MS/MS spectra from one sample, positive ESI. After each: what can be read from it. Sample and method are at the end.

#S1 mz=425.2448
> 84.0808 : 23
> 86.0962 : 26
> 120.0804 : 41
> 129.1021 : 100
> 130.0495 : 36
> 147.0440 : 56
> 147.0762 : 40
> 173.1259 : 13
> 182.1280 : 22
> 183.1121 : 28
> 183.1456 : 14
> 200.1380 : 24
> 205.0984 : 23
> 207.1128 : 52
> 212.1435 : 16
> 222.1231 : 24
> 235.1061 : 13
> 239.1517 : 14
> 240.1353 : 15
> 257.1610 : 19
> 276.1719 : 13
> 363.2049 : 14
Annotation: Low-mass fragments fit 147.0762 C5H11N2O3+, 130.0495 C5H8NO3+, 86.0962 C5H12N+, 84.0808 C5H10N+. Commonly read as 86.0962 (leucine or isoleucine immonium), 84.0808 (lysine or pipecolate immonium), though other structures fit. No confident formula. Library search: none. Elutes at 4.5 min.

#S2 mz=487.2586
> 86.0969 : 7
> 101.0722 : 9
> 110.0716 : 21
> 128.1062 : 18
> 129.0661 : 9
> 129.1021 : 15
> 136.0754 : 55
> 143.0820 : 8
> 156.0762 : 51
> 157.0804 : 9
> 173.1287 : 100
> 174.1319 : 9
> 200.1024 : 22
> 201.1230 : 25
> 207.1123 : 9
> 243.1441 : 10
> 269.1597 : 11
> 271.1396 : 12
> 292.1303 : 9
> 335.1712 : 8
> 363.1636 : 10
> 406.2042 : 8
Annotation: Low-mass fragments fit 156.0762 C6H10N3O2+, 86.0969 C5H12N+. No confident formula. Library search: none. Elutes at 4.5 min.

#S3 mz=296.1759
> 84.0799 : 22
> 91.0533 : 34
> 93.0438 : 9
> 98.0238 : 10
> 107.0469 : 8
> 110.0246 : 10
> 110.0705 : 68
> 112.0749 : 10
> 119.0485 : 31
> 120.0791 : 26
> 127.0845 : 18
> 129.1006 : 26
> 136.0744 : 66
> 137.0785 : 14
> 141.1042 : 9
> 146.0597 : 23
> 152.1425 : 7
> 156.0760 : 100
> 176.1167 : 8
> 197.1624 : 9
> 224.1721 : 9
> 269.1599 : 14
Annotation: Low-mass fragments fit 110.0705 C5H8N3+, 84.0799 C5H10N+. Commonly read as 110.0705 (histidine immonium), 84.0799 (lysine or pipecolate immonium), though other structures fit. No confident formula. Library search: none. Elutes at 4.5 min.

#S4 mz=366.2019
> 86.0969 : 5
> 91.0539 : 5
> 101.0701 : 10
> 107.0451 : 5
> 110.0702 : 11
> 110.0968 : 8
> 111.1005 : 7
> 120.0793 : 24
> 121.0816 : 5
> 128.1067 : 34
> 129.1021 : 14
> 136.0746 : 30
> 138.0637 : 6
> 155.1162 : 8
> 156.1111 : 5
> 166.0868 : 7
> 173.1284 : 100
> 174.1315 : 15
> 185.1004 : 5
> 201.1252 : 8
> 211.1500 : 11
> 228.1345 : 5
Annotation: Likely formula C18H27N3O5 ([M+H]+, ion C18H28N3O5+). Elutes at 4.5 min.
Chance of each structure for C18H27N3O5 [M+H]+: Ser-Leu-Phe, CC(C)CC(NC(=O)C(N)CO)C(=O)NC(Cc1ccccc1)C(=O)O 15%; Ser-Ile-Phe, CCC(C)C(NC(=O)C(N)CO)C(=O)NC(Cc1ccccc1)C(=O)O 10%; Leu-Ser-Phe, CC(C)CC(N)C(=O)NC(CO)C(=O)NC(Cc1ccccc1)C(=O)O 10%; Thr-Val-Phe, CC(C)C(NC(=O)C(N)C(C)O)C(=O)NC(Cc1ccccc1)C(=O)O 6%; CC(C)CC(NC(=O)C(O)CN)C(=O)NC(Cc1ccccc1)C(=O)O 4%; other 55%

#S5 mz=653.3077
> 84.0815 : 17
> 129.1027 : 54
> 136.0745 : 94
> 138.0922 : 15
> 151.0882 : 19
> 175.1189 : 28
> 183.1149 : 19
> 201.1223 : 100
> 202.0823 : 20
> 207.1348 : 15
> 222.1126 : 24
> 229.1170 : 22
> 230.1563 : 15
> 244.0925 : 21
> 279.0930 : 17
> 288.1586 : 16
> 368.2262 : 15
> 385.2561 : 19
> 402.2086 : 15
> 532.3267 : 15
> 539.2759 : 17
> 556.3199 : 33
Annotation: Low-mass fragments fit 138.0922 C8H12NO+, 84.0815 C5H10N+. Commonly read as 84.0815 (lysine or pipecolate immonium), though other structures fit. No confident formula. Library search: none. Elutes at 4.5 min.

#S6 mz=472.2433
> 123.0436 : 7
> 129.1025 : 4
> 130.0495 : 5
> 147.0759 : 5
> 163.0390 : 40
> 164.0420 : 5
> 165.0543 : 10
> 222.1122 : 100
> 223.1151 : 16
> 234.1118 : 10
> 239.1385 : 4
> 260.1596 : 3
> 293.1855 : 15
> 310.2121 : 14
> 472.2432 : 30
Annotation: Tentatively O=C(C=Cc1ccc(O)c(O)c1)NCCCCNCCCNC(=O)CCc1ccc(O)c(O)c1 (C25H33N3O6, [M+H]+). Likely class: Phenols. Elutes at 4.5 min.
Chance of each structure for C25H33N3O6 [M+H]+: O=C(C=Cc1ccc(O)c(O)c1)NCCCCNCCCNC(=O)CCc1ccc(O)c(O)c1 60%; other 40%

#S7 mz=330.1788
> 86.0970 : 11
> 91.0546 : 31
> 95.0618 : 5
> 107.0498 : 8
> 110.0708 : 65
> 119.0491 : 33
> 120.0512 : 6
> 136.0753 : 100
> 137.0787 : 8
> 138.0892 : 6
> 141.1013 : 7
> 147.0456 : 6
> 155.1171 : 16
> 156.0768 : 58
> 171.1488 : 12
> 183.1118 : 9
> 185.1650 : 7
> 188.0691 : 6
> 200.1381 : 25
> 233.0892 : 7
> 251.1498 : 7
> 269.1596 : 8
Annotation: Low-mass fragments fit 110.0708 C5H8N3+, 107.0498 C7H7O+, 91.0546 C7H7+, 86.0970 C5H12N+. Commonly read as 110.0708 (histidine immonium), 91.0546 (benzyl or tropylium), though other structures fit. No confident formula. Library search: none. Elutes at 4.5 min.

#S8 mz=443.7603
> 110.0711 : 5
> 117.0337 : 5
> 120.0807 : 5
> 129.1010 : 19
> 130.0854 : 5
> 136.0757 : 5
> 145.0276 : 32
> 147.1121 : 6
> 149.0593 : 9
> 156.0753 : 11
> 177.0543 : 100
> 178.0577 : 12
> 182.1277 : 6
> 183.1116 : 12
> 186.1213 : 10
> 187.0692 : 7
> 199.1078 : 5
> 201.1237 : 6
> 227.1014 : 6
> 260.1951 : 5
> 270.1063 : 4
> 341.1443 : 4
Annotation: Low-mass fragments fit 147.1121 C6H15N2O2+. No confident formula. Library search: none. Elutes at 4.5 min.

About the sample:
Organism: Solanum tuberosum
Acquired on: maXis Impact
Strain: Russet Burbank
Material: potato tuber
Method: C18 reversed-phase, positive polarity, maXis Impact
Treatment: Baked
Flesh color: White
Dataset: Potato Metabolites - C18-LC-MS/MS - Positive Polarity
Tags: Potato metabolites
